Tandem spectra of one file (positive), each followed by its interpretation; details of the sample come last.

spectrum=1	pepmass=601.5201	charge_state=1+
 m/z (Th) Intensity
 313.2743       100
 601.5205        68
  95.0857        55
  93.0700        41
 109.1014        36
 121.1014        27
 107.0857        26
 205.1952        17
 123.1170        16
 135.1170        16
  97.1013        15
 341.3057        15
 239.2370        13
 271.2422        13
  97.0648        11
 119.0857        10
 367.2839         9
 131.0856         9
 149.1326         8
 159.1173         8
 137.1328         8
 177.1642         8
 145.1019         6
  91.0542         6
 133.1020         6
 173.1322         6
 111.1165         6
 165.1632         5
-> Tentative composition C39H69O4+. It comes off at 998 s.
Assigned peaks: 91.0542 = C7H7+; 93.0700 = C7H9+; 95.0857 = C7H11+; 97.0648 = C6H9O+; 97.1013 = C7H13+; 107.0857 = C8H11+; 109.1014 = C8H13+; 111.1165 = C8H15+; 119.0857 = C9H11+; 121.1014 = C9H13+; 123.1170 = C9H15+; 131.0856 = C10H11+; 133.1020 = C10H13+; 135.1170 = C10H15+; 137.1328 = C10H17+; 145.1019 = C11H13+; 149.1326 = C11H17+; 159.1173 = C12H15+; 165.1632 = C12H21+; 173.1322 = C13H17+; 177.1642 = C13H21+; 205.1952 = C15H25+; 239.2370 = C16H31O+; 271.2422 = C20H31+; 313.2743 = C19H37O3+; 341.3057 = C21H41O3+; 367.2839 = C22H39O4+; 601.5205 = C39H69O4+ precursor

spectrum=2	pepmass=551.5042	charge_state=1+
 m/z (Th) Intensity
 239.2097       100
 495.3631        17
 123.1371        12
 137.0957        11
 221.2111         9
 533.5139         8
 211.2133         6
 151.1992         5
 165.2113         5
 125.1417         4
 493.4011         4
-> Tentative composition C35H67O4+. It comes off at 999 s.

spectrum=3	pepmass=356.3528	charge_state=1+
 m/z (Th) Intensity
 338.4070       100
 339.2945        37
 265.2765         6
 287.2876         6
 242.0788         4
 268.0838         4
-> Composition C22H46NO2+; not identified further. Some main peaks are unassigned, so the spectrum may be mixed. It comes off at 1001 s.

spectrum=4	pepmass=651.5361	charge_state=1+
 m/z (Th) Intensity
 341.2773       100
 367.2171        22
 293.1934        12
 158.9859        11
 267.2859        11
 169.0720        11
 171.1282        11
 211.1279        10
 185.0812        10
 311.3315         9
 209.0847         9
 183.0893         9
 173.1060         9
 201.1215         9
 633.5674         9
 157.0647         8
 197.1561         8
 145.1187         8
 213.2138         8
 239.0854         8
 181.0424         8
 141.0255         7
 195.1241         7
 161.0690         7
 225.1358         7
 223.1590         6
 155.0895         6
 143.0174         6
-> Tentative composition C43H71O4+. A better scan would help confirm this. Some main peaks are unassigned, so the spectrum may be mixed. It comes off at 1006 s.

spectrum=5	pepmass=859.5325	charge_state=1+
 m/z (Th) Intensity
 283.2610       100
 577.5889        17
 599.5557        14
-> Tentative composition C43H81NaO13P+. A better scan would help confirm this. It comes off at 1012 s.

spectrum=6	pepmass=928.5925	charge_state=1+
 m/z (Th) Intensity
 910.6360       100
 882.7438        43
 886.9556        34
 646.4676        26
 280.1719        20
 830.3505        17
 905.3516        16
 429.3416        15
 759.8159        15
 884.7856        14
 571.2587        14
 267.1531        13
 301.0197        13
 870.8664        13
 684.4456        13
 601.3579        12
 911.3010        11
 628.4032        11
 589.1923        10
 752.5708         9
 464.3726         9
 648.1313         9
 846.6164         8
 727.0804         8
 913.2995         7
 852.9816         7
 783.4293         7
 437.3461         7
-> Tentative composition C49H87NO13P+. It comes off at 1012 s.

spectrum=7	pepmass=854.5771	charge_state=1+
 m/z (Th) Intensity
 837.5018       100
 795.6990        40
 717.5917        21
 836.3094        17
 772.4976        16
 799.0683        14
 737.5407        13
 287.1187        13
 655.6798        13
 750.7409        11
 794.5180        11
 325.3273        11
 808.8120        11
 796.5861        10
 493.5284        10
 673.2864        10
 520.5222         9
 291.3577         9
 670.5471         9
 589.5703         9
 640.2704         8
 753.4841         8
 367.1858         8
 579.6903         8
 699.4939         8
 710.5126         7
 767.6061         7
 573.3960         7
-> Tentative composition C43H85NO13P+. A better scan would help confirm this. It comes off at 1013 s.

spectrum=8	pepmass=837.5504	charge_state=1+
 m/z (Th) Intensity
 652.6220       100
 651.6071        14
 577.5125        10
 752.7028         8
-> Tentative composition C43H82O13P+. This ion alone may not settle the call. Some main peaks are unassigned, so the spectrum may be mixed. It comes off at 1014 s.

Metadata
Source: Homo sapiens
Mass spectrometer: LTQ Orbitrap Velos
Study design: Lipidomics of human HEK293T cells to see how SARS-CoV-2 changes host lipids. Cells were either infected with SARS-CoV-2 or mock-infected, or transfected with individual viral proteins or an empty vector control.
Run details: material: cells; strain: HEK293T; treatment: viral protein orf9b plasmid; time: 48 h
Study: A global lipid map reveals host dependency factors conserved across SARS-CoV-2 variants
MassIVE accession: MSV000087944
